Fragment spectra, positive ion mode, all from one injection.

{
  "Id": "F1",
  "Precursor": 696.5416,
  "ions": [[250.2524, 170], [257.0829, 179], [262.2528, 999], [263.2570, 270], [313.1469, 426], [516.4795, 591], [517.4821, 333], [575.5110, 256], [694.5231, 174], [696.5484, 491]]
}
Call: Ion C40H74NO8+, likely [M+H]+ of C40H73NO8; structure open. Observed at 695 s.

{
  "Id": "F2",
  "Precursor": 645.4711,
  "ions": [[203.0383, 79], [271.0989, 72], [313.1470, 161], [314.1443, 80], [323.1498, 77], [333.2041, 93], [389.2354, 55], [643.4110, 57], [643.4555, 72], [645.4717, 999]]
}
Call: Best ion formula, uncertain: C37H66NaO7+. A better scan would help confirm this. Observed at 695 s.

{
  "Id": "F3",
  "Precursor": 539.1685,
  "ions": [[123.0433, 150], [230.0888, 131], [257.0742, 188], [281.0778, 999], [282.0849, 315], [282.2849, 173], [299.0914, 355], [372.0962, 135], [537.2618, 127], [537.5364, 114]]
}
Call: Best ion formula, uncertain: C30H28NaO8+. Observed at 697 s.

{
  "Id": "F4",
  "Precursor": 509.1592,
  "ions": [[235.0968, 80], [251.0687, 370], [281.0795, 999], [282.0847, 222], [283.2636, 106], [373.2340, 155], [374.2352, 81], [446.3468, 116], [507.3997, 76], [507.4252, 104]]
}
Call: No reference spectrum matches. Ranked ion formulas (unconfirmed): C23H29N2O9S+, score 0.09. Observed at 697 s.

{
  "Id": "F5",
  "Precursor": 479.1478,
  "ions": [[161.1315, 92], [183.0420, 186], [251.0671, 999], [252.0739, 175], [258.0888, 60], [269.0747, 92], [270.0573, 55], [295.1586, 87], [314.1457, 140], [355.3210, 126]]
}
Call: Best ion formula, uncertain: C28H24NaO6+. A better scan would help confirm this. Observed at 697 s.

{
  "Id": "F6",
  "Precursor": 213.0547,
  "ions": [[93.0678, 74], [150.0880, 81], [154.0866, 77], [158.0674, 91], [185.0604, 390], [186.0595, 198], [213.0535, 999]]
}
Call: Best ion formula, uncertain: C13H9O3+. Observed at 698 s.

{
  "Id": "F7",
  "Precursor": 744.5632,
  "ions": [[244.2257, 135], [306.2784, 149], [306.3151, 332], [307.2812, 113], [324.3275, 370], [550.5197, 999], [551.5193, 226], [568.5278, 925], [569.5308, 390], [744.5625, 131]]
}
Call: Ion C41H78NO10+, likely [M+H]+ of C41H77NO10; structure open. Observed at 698 s.
Ranked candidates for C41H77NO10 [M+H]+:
  CCCCCCCCCCCCC(O)C(=O)NC(COC1OC(C(=O)O)C(O)C(O)C1O)C(O)CCCCCCCCCC1CC1CCCCCC (30%)
  CCCCCCCCCCCCC(O)C(=O)NC(COC1OC(C(=O)O)C(O)C(O)C1O)C(O)CCCCCCCCCC1(CCCCCC)CC1 (4%)
  not listed (66%)

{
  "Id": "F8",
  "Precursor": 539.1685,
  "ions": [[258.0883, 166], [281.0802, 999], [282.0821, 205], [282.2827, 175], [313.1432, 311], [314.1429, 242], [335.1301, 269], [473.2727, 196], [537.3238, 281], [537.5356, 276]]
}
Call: Best ion formula, uncertain: C30H28NaO8+. A better scan would help confirm this. Some main peaks are unassigned, so the spectrum may be mixed. Observed at 699 s.

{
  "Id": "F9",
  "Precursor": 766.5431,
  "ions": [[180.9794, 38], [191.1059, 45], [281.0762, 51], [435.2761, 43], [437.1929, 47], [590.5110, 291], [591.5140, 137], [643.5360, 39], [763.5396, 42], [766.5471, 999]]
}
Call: [M+Na]+ of C41H77NO10; a weak lead is CCCCCC=CCCCCCCCCCC(O)C(COC1OC(C(=O)O)C(O)C(O)C1O)NC(=O)C(O)CCCCCCCCCCCCCC or something close to it. Another ion of the same compound would help confirm this. Observed at 700 s.

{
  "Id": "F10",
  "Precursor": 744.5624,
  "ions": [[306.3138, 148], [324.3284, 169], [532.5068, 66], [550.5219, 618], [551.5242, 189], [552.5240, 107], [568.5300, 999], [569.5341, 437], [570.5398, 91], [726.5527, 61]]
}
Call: Ion C41H78NO10+, likely [M+H]+ of C41H77NO10; structure open. Likely class: Sphingolipids. Observed at 701 s.
Ranked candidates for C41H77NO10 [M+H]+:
  CCCCCCCCCCCCC(O)C(=O)NC(COC1OC(C(=O)O)C(O)C(O)C1O)C(O)CCCCCCCCCC1CC1CCCCCC (30%)
  CCCCCCCCCCCCC(O)C(=O)NC(COC1OC(C(=O)O)C(O)C(O)C1O)C(O)CCCCCCCCCC1(CCCCCC)CC1 (4%)
  not listed (66%)

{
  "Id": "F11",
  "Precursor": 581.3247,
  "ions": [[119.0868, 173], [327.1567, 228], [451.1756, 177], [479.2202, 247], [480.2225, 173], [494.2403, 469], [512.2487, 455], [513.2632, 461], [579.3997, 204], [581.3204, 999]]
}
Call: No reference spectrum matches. No confident formula. Neutral losses: C5H8 to 513.2632. Observed at 701 s.

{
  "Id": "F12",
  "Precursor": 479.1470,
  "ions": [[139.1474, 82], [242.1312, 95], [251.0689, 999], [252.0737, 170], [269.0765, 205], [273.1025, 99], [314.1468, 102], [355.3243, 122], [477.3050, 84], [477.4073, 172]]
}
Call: Composition C28H24NaO6+; not identified further. A better scan would help confirm this. Observed at 701 s.

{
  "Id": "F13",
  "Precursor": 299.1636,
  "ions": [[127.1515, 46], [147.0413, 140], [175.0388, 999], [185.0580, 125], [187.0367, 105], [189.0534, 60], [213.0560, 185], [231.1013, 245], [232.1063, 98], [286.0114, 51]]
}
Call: Ion C19H23O3+, likely [M+H]+ of C19H22O3; structure open. Observed at 702 s.
Ranked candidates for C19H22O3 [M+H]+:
  8-(3',3'-dimethylallyl)-7-(3',3'-dimethylallyloxy)coumarin, CC(C)=CCOc1ccc2ccc(=O)oc2c1CC=C(C)C (16%)
  7-(3-methylbut-2-enoxy)-6-(3-methylbut-2-enyl)chromen-2-one, CC(C)=CCOc1cc2oc(=O)ccc2cc1CC=C(C)C (5%)
  3-[(2E)-3,7-dimethylocta-2,6-dienyl]-4-hydroxychromen-2-one, CC(C)=CCCC(C)=CCc1c(O)c2ccccc2oc1=O (5%)
  not listed (74%)

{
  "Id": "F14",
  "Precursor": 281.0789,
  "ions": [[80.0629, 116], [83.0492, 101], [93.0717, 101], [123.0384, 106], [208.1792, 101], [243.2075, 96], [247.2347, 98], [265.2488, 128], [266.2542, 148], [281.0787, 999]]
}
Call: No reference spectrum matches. No confident formula. Fragments with one fitting formula: 83.0492 C5H7O+. Observed at 703 s.

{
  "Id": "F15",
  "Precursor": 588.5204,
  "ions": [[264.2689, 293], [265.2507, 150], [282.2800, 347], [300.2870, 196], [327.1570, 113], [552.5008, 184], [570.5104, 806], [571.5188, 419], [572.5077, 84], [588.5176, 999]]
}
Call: Best ion formula, uncertain: C34H70NO6+. A better scan would help confirm this. Observed at 703 s.

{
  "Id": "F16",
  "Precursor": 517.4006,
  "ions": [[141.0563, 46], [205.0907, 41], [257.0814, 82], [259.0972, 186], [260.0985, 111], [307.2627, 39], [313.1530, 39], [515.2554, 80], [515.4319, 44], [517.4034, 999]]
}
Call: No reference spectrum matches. No confident formula. Observed at 704 s.

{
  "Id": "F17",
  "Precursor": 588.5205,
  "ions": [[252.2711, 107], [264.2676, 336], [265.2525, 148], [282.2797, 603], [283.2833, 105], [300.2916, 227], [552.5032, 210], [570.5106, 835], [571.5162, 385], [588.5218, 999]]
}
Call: Tentatively the lipid Cer 34:0;O5 (C34H69NO6, [M+H]+). Observed at 705 s.

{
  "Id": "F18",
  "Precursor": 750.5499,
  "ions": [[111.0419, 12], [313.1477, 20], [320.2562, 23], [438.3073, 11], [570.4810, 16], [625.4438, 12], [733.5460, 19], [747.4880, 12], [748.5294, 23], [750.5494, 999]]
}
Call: Composition C41H77NNaO9+; not identified further. Another ion of the same compound would help confirm this. Observed at 706 s.

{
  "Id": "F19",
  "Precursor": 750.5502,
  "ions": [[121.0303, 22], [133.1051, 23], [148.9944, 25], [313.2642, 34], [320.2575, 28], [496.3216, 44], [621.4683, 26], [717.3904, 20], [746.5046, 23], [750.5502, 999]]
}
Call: Composition C41H77NNaO9+; not identified further. Another ion of the same compound would help confirm this. Observed at 708 s.

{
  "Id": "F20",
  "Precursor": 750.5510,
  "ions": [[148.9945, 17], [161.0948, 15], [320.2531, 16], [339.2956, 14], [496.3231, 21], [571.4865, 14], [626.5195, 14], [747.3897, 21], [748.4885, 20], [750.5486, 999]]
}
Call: Composition C41H77NNaO9+; not identified further. Another ion of the same compound would help confirm this. Observed at 709 s.

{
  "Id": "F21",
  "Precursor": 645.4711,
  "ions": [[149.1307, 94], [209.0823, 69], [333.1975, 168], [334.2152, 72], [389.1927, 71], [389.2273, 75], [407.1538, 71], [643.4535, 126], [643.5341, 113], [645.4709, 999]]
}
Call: Best ion formula, uncertain: C37H66NaO7+. A better scan would help confirm this. Observed at 709 s.

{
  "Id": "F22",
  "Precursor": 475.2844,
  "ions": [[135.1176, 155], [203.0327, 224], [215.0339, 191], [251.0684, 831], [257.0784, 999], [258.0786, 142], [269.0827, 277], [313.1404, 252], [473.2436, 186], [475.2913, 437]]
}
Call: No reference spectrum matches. No confident formula. Fragments with one fitting formula: 135.1176 C10H15+. Observed at 710 s.

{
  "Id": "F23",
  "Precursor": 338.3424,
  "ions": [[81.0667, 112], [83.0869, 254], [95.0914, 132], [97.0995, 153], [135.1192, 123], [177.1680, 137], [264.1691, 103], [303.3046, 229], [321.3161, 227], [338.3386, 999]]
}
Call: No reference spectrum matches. No confident formula. Neutral losses: NH3 to 321.3161, H2O + NH3 to 303.3046. Observed at 710 s.

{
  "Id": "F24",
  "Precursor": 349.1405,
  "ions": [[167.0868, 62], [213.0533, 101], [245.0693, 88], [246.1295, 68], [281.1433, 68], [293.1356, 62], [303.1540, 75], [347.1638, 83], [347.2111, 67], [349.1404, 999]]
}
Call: Best ion formula, uncertain: C20H22NaO4+. Observed at 712 s.

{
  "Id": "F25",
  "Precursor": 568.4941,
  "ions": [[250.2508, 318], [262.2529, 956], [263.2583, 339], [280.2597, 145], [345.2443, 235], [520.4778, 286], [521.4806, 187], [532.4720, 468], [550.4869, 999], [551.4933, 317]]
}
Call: Composition C34H66NO5+; not identified further. A better scan would help confirm this. Observed at 713 s.

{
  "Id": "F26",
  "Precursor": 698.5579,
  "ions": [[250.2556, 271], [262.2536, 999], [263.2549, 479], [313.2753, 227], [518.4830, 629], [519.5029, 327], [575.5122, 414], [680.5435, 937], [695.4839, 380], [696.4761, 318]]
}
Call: Ion C40H76NO8+, likely [M+H]+ of C40H75NO8; structure open. Observed at 713 s.

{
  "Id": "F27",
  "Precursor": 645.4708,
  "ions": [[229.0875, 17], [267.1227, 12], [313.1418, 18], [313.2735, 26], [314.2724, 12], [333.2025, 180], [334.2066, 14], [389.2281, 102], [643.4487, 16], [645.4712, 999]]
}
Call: Best ion formula, uncertain: C37H66NaO7+. Observed at 715 s.

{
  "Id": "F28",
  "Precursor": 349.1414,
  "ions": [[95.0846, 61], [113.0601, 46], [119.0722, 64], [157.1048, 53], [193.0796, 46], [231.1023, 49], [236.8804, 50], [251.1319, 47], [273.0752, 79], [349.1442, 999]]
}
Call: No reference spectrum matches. No confident formula. Fragments with one fitting formula: 113.0601 C6H9O2+. Observed at 715 s.

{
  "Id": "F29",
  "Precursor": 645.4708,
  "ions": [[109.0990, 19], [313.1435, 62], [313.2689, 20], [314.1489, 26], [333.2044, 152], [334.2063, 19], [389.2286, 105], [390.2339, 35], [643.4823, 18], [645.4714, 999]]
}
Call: Best ion formula, uncertain: C37H66NaO7+. A better scan would help confirm this. Observed at 716 s.

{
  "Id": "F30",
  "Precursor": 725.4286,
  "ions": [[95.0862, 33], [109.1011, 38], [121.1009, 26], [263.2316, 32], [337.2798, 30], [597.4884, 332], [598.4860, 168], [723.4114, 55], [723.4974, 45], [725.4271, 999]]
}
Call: Best ion formula, uncertain: C42H61O10+. A better scan would help confirm this. Observed at 717 s.

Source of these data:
Organism: Citrus sinensis
MS platform: maXis 4G
Preparation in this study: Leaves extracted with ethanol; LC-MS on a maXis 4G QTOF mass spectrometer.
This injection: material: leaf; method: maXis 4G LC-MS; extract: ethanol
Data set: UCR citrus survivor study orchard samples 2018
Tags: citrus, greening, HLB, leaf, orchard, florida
